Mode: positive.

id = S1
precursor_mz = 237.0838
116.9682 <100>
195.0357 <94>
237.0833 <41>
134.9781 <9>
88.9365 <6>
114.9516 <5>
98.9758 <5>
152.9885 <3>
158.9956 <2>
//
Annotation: Reads as calcium adduct ion (CaC8H21O3S+). Confidence 0.93. tR 5.1 min.

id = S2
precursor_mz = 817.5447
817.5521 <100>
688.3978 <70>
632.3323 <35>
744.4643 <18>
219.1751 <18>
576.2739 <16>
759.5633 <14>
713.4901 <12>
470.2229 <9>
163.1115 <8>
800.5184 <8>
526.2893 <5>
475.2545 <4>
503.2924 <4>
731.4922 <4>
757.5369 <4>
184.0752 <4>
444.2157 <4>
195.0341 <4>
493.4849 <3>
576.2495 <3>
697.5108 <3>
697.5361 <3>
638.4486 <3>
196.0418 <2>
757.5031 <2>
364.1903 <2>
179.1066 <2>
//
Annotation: Best ion formula, uncertain: C48H73N4O7+. This scan alone may not settle the call. Confidence 0.66. tR 5.2 min.
Annotated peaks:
  817.5521: precursor
  800.5184: C48H70N3O7+
  744.4643: C44H62N3O7+
  697.5361: C46H69N2O3+
  697.5108: C44H65N4O3+
  688.3978: C40H54N3O7+
  632.3323: C36H46N3O7+
  576.2739: C32H38N3O7+
  526.2893: C29H40N3O6+
  503.2924: C31H39N2O4+
  493.4849: C30H61N4O+
  475.2545: C24H35N4O6+
  470.2229: C29H30N2O4+•
  219.1751: C15H23O+
  184.0752: C12H10NO+
  163.1115: C11H15O+

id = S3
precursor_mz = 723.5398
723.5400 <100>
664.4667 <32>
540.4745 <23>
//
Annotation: A weak lead: SM 34:2;O2, C39H77N2O6P, [M+Na]+. Confidence 0.55. tR 5.4 min.
Annotated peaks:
  723.5400: precursor
  664.4667: C36H68NNaO6P+
  540.4745: C34H63NNaO2+

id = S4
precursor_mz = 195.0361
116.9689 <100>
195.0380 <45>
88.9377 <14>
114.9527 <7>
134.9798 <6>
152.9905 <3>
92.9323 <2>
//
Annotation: Reads as inorganic or metal-containing ion. Confidence 0.80. tR 5.1 min.

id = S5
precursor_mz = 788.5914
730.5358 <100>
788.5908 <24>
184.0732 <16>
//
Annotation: Best ion formula, uncertain: C42H83N3O8P+. Confidence 0.58. tR 5.8 min.
Annotated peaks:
  788.5908: precursor
  730.5358: C40H77NO8P+
Ranked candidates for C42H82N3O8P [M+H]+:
  CCCCCCCCCCCCCCCC(=O)OCC(COP(=O)([O-])OCC[N+](C)(C)C)OC(=O)CCCCCCCCCCCCC1(CCCC)N=N1 (14%)
  CCCCCCCCCCCCCCCCCC(=O)OCC(COP(=O)([O-])OCC[N+](C)(C)C)OC(=O)CCCCCCCCCCC1(CCCC)N=N1 (5%)
  CCCCCCCCCCCCCCCCCC(=O)OCC(COP(=O)([O-])OCC[N+](C)(C)C)OC(=O)CCCCC1(CCCCCCCCCC)N=N1 (3%)
  none of these (78%)

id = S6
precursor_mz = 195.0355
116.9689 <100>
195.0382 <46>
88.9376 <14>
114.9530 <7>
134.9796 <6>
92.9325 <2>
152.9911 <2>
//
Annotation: Reads as inorganic or metal-containing ion. Confidence 0.80. tR 5.6 min.

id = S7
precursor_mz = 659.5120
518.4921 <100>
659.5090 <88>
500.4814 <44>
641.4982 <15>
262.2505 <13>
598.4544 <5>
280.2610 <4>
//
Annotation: A weak lead: PE-Cer 34:2;O2, C36H71N2O6P, [M+H]+. Confidence 0.52. tR 5.5 min.
Annotated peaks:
  659.5090: precursor
  518.4921: C34H64NO2+
  500.4814: C34H62NO+

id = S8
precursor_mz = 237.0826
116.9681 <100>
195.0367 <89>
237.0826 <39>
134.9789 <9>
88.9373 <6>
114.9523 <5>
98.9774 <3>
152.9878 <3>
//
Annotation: Reads as calcium adduct ion (CaC8H21O3S+). Confidence 0.93. tR 5.6 min.

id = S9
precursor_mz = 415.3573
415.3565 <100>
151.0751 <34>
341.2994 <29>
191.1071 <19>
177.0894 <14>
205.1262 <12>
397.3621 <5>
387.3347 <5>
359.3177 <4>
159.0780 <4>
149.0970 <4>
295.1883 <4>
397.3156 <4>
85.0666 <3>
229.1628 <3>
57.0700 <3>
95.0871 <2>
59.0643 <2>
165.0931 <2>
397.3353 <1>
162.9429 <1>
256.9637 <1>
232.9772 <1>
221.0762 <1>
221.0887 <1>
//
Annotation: Composition C28H47O2+; not identified further. This scan alone may not settle the call. tR 5.2 min.

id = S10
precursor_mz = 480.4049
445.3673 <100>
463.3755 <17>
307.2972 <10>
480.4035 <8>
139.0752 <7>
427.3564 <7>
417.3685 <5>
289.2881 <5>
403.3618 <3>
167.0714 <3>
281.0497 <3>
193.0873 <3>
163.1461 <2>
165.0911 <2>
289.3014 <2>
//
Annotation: Likely formula C29H50O4 ([M+NH4]+, ion C29H54NO4+). Confidence 0.81. tR 5.2 min.
Annotated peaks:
  480.4035: precursor
  445.3673: C29H49O3+
  427.3564: C29H47O2+
  289.2881: C21H37+
  139.0752: C8H11O2+
Ranked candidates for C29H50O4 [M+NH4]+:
  Alpha-Tocospiro A, CC(=O)C1(O)C(C)=C(C)C(=O)C12CCC(C)(CCCC(C)CCCC(C)CCCC(C)C)O2 (19%)
  CC1=C(C)C(=O)C2(CCC(C)(O)CCCC(C)CCCC(C)CCCC(C)C)OC2(C)C1=O (12%)
  CC(=O)C12OC(C)(CCCC(C)CCCC(C)CCCC(C)C)CCC1(O)C(=O)C(C)=C2C (7%)
  none of these (62%)

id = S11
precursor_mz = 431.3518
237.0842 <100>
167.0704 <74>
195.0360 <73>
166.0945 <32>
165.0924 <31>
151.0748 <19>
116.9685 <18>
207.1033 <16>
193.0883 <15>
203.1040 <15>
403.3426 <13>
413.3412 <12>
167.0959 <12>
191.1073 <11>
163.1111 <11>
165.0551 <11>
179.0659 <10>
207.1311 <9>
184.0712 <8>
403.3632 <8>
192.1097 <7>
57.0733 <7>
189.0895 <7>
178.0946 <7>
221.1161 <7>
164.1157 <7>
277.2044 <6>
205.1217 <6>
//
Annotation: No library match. Formula: undetermined. Mass differences fit H2O to 413.3412. By mass alone: 165.0924 C10H13O2+. tR 5.6 min.

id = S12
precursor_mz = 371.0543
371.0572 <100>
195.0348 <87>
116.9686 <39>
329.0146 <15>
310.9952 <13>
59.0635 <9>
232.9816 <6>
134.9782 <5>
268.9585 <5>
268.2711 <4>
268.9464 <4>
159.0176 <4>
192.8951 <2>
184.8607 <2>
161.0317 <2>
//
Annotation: Reads as metal adduct ion. Confidence 0.78. tR 5.7 min.

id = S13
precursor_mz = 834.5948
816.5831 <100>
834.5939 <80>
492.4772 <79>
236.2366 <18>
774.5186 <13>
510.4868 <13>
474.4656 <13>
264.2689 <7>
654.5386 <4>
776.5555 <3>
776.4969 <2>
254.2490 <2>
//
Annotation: A weak lead: Hex2Cer 32:1;O2, C44H83NO13, [M+H]+. Confidence 0.57. tR 5.3 min.
Annotated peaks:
  834.5939: precursor
  816.5831: C44H82NO12+
  774.5186: C41H74O13+•
  510.4868: C32H64NO3+
  492.4772: C32H62NO2+
  474.4656: C32H60NO+
  264.2689: C18H34N+
  236.2366: C16H30N+

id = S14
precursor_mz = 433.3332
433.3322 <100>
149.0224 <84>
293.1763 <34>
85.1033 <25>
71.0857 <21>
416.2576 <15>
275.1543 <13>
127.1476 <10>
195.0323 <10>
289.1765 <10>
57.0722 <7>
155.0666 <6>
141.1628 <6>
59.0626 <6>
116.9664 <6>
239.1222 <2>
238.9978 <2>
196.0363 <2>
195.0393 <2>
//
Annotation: Composition C27H45O4+; not identified further. This scan alone may not settle the call. tR 5.2 min.

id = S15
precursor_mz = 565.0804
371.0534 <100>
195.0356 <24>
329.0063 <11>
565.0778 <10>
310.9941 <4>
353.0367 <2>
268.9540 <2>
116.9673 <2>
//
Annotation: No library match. Ranked ion formulas (unconfirmed): C16H27N2O16P2+ 0.12. tR 5.7 min.

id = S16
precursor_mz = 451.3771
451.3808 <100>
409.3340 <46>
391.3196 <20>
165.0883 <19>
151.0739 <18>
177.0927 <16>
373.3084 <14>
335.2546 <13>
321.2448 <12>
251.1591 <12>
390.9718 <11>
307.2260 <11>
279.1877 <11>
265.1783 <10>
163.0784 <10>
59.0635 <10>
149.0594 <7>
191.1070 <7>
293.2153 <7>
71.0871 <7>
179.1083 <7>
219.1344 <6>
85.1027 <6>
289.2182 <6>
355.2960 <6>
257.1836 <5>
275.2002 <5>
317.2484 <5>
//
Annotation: Best ion formula, uncertain: C28H51O4+. This scan alone may not settle the call. tR 5.7 min.

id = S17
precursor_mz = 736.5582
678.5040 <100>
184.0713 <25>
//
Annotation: Best ion formula, uncertain: C44H71N7NaO+. This scan alone may not settle the call. tR 5.4 min.

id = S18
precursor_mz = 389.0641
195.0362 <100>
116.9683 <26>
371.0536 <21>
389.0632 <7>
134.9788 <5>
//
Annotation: The ion at 195.0362 would be the monomer if this is a proton-bound dimer. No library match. Formula: undetermined. Mass differences fit H2O to 371.0536. tR 5.4 min.

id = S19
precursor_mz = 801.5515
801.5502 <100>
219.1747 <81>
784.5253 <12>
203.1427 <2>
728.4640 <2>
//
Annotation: [M+NH4]+ of C48H69N3O6; best candidate, uncertain: Irganox 3114, CC(C)(C)c1cc(Cn2c(=O)n(Cc3cc(C(C)(C)C)c(O)c(C(C)(C)C)c3)c(=O)n(Cc3cc(C(C)(C)C)c(O)c(C(C)(C)C)c3)c2=O)cc(C(C)(C)C)c1O. Class: Benzene and substituted derivatives. Confidence 0.65. tR 5.9 min.
Annotated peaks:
  801.5502: precursor
  784.5253: C48H70N3O6+
  219.1747: C15H23O+
Ranked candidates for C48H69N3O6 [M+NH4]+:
  Irganox 3114, CC(C)(C)c1cc(Cn2c(=O)n(Cc3cc(C(C)(C)C)c(O)c(C(C)(C)C)c3)c(=O)n(Cc3cc(C(C)(C)C)c(O)c(C(C)(C)C)c3)c2=O)cc(C(C)(C)C)c1O (65%)
  none of these (35%)

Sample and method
Species: Homo sapiens
Material: fasted plasma
Clinical group: healthy control
Method: positive mode QTOF
Data set: Metabolomics Workbench ST000664 - GNPS - Nutritional Psychiatric Illness Studies
Repository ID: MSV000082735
